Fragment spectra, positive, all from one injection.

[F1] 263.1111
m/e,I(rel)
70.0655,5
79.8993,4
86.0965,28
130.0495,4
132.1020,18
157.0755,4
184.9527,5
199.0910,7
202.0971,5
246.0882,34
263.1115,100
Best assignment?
Small ions: 132.1020 C6H14NO2+, 86.0965 C5H12N+, 70.0655 C4H8N+. Eluted at 21 s.

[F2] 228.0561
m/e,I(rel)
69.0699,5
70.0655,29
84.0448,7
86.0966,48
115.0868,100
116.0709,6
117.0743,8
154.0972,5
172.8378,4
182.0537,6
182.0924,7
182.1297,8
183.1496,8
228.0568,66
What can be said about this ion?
Unknown. Eluted at 32 s.

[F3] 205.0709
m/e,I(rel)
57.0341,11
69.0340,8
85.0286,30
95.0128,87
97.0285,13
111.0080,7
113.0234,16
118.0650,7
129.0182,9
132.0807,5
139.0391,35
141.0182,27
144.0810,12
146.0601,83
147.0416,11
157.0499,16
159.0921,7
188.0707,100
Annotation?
Ion formula C8H13O6+; adduct and structure open. Eluted at 65 s.
Fragment ions: m/z 157.0499 C7H9O4+ (loss of CH4O2); m/z 141.0182 C6H5O4+ (loss of C2H8O2); m/z 139.0391 C7H7O3+ (loss of CH6O3); m/z 129.0182 C5H5O4+ (loss of C3H8O2); m/z 113.0234 C5H5O3+ (loss of C3H8O3); m/z 111.0080 C5H3O3+ (loss of C3H10O3); m/z 97.0285 C5H5O2+; m/z 95.0128 C5H3O2+; m/z 85.0286 C4H5O2+; m/z 69.0340 C4H5O+; m/z 57.0341 C3H5O+

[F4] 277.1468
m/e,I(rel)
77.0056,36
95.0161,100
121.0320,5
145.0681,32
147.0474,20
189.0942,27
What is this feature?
Candidate ion formulas, none certain: C13H25O4S+, score 0.77. Top candidate: [M+H]+ of C13H24O4S. Under C13H25O4S+: fragments: 189.0942 C9H17O2S+, 147.0474 C6H11O2S+, 145.0681 C7H13OS+, 121.0320 C4H9O2S+, 95.0161 C2H7O2S+, 77.0056 C2H5OS+. Eluted at 138 s.

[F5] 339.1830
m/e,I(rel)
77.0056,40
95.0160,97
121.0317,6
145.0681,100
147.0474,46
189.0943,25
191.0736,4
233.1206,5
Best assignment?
Candidate ion formulas, none certain: C15H31O6S+, score 0.15. Eluted at 147 s.

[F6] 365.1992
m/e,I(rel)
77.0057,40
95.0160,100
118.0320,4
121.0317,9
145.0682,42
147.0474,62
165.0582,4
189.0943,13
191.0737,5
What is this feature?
Candidate ion formulas, none certain: C17H33O6S+, score 0.43. Eluted at 153 s.

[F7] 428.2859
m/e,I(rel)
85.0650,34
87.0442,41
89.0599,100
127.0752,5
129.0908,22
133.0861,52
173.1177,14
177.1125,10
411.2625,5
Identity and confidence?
[M+NH4]+ of C19H38O9; best candidate, uncertain: C=CCOCCOCCOCCOCCOCCOCCOCCOCCO. Eluted at 179 s.
Possible structures for C19H38O9 [M+NH4]+ (probability): C=CCOCCOCCOCCOCCOCCOCCOCCOCCO (0.61); C=C(C)OCCOCCOCCOCCOCCOCCOCCOCCO (0.05); not listed (0.34)
Fragment ions: m/z 177.1125 C8H17O4+; m/z 173.1177 C9H17O3+; m/z 133.0861 C6H13O3+; m/z 129.0908 C7H13O2+; m/z 127.0752 C7H11O2+; m/z 89.0599 C4H9O2+; m/z 87.0442 C4H7O2+; m/z 85.0650 C5H9O+

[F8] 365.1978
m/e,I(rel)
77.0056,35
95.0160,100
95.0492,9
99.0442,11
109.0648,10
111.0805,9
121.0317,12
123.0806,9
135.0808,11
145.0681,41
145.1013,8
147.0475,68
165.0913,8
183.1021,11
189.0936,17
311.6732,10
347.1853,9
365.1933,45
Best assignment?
Small ions: 165.0913 C10H13O2+, 145.1013 C11H13+, 135.0808 C9H11O+, 123.0806 C8H11O+, 111.0805 C7H11O+, 109.0648 C7H9O+, 99.0442 C5H7O2+, 95.0492 C6H7O+. Eluted at 199 s.

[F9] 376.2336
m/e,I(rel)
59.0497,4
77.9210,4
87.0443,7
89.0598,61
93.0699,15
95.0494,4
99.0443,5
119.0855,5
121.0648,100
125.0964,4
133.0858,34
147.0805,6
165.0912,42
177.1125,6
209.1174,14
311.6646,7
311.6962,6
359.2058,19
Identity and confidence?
Likely OCCOCCOCCOCCOCCOCCOc1ccccc1 (C18H30O7, [M+NH4]+). Eluted at 208 s.
Possible structures for C18H30O7 [M+NH4]+ (probability): OCCOCCOCCOCCOCCOCCOc1ccccc1 (0.77); not listed (0.23)
Fragment ions: m/z 177.1125 C8H17O4+ (*CCOCCOCCOCCO); m/z 165.0912 C10H13O2+ (*CCOCCOc1ccccc1); m/z 147.0805 C10H11O+; m/z 133.0858 C6H13O3+ (*CCOCCOCCO); m/z 125.0964 C8H13O+; m/z 121.0648 C8H9O+ (*CCOc1ccccc1); m/z 119.0855 C9H11+; m/z 99.0443 C5H7O2+; m/z 95.0494 C6H7O+ (*Oc1ccccc1); m/z 93.0699 C7H9+; m/z 89.0598 C4H9O2+ (*CCOCCO); m/z 87.0443 C4H7O2+; m/z 59.0497 C3H7O+

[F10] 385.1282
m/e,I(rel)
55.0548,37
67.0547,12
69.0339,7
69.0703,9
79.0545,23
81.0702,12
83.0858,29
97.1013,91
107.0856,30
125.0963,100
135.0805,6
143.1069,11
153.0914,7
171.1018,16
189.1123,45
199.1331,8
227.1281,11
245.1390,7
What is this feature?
Candidate ion formulas, none certain: C21H21O7+, score 0.85. Top candidate: [M+H]+ of C21H20O7. Under C21H21O7+: fragment formulas: 171.1018 C9H15O3+, 153.0914 C9H13O2+, 135.0805 C9H11O+, 125.0963 C8H13O+, 107.0856 C8H11+, 97.1013 C7H13+, 83.0858 C6H11+, 81.0702 C6H9+, 79.0545 C6H7+, 69.0703 C5H9+, 69.0339 C4H5O+, 67.0547 C5H7+, 55.0548 C4H7+. Eluted at 232 s.

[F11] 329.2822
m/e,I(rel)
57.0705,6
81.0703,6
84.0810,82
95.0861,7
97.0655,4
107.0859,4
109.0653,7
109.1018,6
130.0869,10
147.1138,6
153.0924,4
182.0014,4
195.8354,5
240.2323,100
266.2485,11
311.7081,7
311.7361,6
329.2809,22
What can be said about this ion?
Tentative composition C18H37N2O3+. Eluted at 254 s.
Fragment ions: m/z 329.2809 precursor; m/z 266.2485 C17H32NO+ (loss of CH5NO2); m/z 240.2323 C15H30NO+ (loss of C3H7NO2); m/z 147.1138 C6H15N2O2+; m/z 130.0869 C6H12NO2+; m/z 109.1018 C8H13+; m/z 109.0653 C7H9O+; m/z 107.0859 C8H11+; m/z 97.0655 C6H9O+; m/z 95.0861 C7H11+; m/z 84.0810 C5H10N+; m/z 81.0703 C6H9+; m/z 57.0705 C4H9+

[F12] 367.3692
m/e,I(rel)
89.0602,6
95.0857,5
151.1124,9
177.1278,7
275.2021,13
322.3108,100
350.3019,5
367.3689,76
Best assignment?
Tentative composition C23H47N2O+. This scan alone may not settle the call. Eluted at 337 s.
Possible structures for C23H46N2O [M+H]+ (probability): N-[3-(dimethylamino)propyl]octadec-9-enamide, CCCCCCCCC=CCCCCCCCC(=O)NCCCN(C)C (0.29); not listed (0.71)
Fragment ions: m/z 367.3689 precursor; m/z 322.3108 C21H40NO+ (loss of C2H7N); m/z 177.1278 C12H17O+; m/z 151.1124 C10H15O+; m/z 95.0857 C7H11+

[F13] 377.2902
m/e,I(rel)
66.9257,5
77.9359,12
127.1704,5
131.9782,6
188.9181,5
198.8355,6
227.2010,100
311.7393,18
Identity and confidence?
Tentative composition C20H41O6+. Eluted at 340 s.
Possible structures for C20H40O6 [M+H]+ (probability): 2-[2-[2-(2-hydroxyethoxy)ethoxy]ethoxy]ethyl dodecanoate, CCCCCCCCCCCC(=O)OCCOCCOCCOCCO (0.42); not listed (0.58)
Fragment ions: m/z 227.2010 C14H27O2+

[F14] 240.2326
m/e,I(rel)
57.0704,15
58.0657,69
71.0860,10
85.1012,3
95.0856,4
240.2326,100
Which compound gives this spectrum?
C15H30NO+; most likely C15H29NO as [M+H]+. No structure assigned. Eluted at 341 s.
Fragment ions: m/z 240.2326 precursor; m/z 95.0856 C7H11+; m/z 85.1012 C6H13+; m/z 71.0860 C5H11+; m/z 58.0657 C3H8N+; m/z 57.0704 C4H9+

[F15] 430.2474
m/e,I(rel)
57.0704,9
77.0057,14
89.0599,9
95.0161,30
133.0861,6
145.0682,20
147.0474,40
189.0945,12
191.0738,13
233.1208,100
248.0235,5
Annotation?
Small ions: 133.0861 C6H13O3+, 89.0599 C4H9O2+, 57.0704 C4H9+. Candidate ion formulas, none certain: C18H40NO8S+, score 0.14. Eluted at 363 s.

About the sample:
Organism: Homo sapiens
MS platform: Q Exactive
Run details: material: skin swab
Project: Pharm vs Control Skin study
MassIVE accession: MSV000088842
